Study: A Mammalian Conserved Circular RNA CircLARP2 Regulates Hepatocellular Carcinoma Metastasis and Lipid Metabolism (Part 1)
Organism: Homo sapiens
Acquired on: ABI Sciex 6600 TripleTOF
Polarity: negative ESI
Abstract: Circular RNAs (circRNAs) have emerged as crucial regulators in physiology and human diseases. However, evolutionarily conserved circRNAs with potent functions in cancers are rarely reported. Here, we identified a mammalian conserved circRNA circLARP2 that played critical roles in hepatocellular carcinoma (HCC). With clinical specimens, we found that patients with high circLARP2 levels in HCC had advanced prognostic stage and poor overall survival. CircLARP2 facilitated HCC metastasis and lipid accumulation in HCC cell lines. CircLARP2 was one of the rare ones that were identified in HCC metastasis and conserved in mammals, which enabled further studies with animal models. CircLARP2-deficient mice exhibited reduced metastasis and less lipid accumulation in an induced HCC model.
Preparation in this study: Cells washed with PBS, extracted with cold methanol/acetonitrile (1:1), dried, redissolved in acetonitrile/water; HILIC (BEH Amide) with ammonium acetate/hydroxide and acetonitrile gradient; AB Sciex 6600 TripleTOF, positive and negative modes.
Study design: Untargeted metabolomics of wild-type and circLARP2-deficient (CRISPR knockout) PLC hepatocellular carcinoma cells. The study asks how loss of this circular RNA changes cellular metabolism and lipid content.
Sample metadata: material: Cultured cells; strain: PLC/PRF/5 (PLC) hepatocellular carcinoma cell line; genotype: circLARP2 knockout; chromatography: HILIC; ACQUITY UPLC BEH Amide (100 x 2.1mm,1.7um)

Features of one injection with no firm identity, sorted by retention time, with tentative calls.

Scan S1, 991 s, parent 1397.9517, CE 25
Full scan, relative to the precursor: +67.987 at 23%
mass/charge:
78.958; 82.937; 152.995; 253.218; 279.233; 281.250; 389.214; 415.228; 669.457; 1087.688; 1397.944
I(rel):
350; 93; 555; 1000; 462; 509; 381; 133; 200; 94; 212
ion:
-; -; -; C16H29O2-; C18H31O2-; C18H33O2-; C26H29O3-; C21H36O6P-; -; C54H105O17P2-; C77H139O17P2- (precursor)
Assignment: A weak lead: CL 68:5, C77H140O17P2, [M-H]-. Estimated probability 0.52.

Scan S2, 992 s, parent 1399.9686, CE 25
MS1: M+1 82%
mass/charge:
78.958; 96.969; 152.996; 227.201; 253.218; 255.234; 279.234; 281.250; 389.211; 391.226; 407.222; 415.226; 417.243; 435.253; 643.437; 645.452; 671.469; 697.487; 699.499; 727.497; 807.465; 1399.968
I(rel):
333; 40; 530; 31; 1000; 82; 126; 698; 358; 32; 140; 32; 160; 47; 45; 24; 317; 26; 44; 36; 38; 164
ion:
-; H2O4P-; C3H6O5P-; -; C16H29O2-; C16H31O2-; C18H31O2-; C18H33O2-; C19H34O6P-; -; C19H36O7P-; -; C21H38O6P-; C21H40O7P-; -; -; -; -; -; -; -; C77H141O17P2- (precursor)
Assignment: Ion formula probably C77H141O17P2-. Estimated probability 0.71.

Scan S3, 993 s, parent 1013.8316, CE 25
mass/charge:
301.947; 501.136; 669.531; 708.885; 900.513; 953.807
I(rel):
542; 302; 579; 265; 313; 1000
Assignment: Ion formula probably C58H114N2O9P-. A better scan would help confirm this.
